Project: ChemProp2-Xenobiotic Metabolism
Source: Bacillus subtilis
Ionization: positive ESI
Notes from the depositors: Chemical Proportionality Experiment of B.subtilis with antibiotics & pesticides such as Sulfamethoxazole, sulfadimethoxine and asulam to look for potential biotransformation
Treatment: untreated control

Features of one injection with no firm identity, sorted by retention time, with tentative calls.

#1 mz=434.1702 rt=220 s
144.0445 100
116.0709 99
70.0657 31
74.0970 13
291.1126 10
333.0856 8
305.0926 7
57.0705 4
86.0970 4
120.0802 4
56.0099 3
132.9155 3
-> Fragments with one fitting formula: 116.0709 C5H10NO2+, 74.0970 C4H12N+, 70.0657 C4H8N+. Possible markers: 70.0657 (proline immonium).

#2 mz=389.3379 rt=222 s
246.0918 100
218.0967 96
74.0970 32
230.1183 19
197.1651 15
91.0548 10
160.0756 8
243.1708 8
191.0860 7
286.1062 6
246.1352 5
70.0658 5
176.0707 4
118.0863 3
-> Fragments with one fitting formula: 160.0756 C10H10NO+, 91.0548 C7H7+, 74.0970 C4H12N+.

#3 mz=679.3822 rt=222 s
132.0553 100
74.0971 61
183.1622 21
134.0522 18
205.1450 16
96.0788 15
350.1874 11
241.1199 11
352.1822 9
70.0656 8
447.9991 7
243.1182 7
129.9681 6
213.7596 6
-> Fragments with one fitting formula: 74.0971 C4H12N+, 70.0656 C4H8N+.

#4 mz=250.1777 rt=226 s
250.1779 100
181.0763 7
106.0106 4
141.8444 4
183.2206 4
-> The ion is C13H25NNaO2+. Another ion of the same compound would help confirm this.

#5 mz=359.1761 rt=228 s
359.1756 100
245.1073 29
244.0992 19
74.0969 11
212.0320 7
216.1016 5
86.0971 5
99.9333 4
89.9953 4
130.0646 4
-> Fragments with one fitting formula: 86.0971 C5H12N+, 74.0969 C4H12N+. Possible markers: 86.0971 (leucine or isoleucine immonium).

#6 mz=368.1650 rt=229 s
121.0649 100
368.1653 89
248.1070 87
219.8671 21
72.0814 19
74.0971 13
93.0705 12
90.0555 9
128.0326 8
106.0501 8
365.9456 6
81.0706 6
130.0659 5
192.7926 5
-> Fragments with one fitting formula: 121.0649 C8H9O+, 93.0705 C7H9+, 90.0555 C3H8NO2+, 72.0814 C4H10N+. Formula candidates: C25H22NO2+ 0.79.

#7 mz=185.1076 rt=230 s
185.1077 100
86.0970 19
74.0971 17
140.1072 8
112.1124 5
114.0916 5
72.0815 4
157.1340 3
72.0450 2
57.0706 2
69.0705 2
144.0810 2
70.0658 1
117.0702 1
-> Tentative composition C12H13N2+.

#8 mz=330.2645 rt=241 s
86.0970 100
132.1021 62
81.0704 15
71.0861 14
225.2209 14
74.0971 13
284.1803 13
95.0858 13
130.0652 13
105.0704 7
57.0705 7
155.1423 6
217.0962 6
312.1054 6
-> Ion C18H36NO4+, likely [M+H]+ of C18H35NO4; structure open. Likely class: Carboxylic acids and derivatives. Estimated probability 0.84.
Chance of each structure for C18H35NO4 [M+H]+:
2-(12-hydroxydodecanoylamino)-4-methylpentanoic acid, CC(C)CC(NC(=O)CCCCCCCCCCCO)C(=O)O: 11%
Ser-C15:0, CCCCCCCCCCCCCCC(=O)NC(CO)C(=O)O (in silico): 3%
none of these: 86%

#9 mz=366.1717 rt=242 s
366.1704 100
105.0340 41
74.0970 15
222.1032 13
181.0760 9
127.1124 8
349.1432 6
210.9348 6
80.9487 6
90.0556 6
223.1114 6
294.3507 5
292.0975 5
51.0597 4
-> Tentative composition C22H24NO4+. Estimated probability 0.63.

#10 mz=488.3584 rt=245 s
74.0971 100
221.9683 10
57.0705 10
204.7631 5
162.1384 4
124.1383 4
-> Fragments with one fitting formula: 74.0971 C4H12N+. Formula candidates: C26H50NO7+ 0.32.

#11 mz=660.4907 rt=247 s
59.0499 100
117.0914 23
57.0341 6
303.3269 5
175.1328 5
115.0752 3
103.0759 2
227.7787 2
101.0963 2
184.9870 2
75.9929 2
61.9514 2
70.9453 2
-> Tentative composition C32H70NO12+. Estimated probability 0.66.
Chance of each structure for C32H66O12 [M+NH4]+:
CC(O)COC(C)COC(C)COC(C)COC(C)COC(C)COC(C)COC(C)COC(C)COC(C)COCCO (in silico): 10%
CCOCC(O)COC(C)COC(C)COC(C)COC(C)COC(C)COC(C)COC(C)COC(C)COC(C)CO: 8%
CC(CO)OCC(C)OCC(C)OCC(C)OCC(C)OCC(C)OCC(C)OCC(C)OCC(C)OCC(C)OCCO (in silico): 4%
none of these: 78%

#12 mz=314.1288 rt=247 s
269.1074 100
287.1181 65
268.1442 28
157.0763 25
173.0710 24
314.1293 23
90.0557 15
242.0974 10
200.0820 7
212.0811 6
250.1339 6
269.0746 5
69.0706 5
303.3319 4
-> Precursor loses HCN to 287.1181, CH3NO to 269.1074. Ion C20H16N3O+, likely [M+H]+ of C20H15N3O; structure open. This scan alone may not settle the call. Estimated probability 0.73.

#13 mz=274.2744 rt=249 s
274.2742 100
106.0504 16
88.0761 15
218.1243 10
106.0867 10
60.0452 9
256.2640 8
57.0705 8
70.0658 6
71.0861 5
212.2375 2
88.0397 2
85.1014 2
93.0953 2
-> Precursor loses H2O to 256.2640. The ion is C16H36NO2+. Likely class: Fatty Acyls. Estimated probability 1.00.

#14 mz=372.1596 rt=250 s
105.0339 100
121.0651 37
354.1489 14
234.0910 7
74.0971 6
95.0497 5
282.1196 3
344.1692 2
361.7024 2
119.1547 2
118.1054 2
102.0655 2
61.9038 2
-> Precursor loses H2O to 354.1489. Ion C24H22NO3+, likely [M+H]+ of C24H21NO3; structure open. Estimated probability 0.90.
Chance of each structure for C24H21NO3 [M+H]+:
3-hydroxy-3-phenacyl-1-(2-phenylethyl)indol-2-one, O=C(CC1(O)C(=O)N(CCc2ccccc2)c2ccccc21)c1ccccc1: 19%
3-hydroxy-1-[(4-methylphenyl)methyl]-3-phenacylindol-2-one, Cc1ccc(CN2C(=O)C(O)(CC(=O)c3ccccc3)c3ccccc32)cc1: 4%
O=C(C(C=NCCc1ccc(O)cc1)=C(O)c1ccccc1)c1ccccc1: 3%
none of these: 74%

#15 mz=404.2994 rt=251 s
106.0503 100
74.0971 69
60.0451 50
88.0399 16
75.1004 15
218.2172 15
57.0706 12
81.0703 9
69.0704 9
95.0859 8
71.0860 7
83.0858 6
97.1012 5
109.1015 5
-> Tentatively 2-(9,10-dihydroxyoctadecanoylamino)-3-hydroxypropanoic acid, CCCCCCCCC(O)C(O)CCCCCCCC(=O)NC(CO)C(=O)O or a related isomer (C21H41NO6, [M+H]+). Likely class: Carboxylic acids and derivatives. Estimated probability 0.52.
Chance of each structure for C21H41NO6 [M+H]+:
2-(9,10-dihydroxyoctadecanoylamino)-3-hydroxypropanoic acid, CCCCCCCCC(O)C(O)CCCCCCCC(=O)NC(CO)C(=O)O: 52%
none of these: 48%
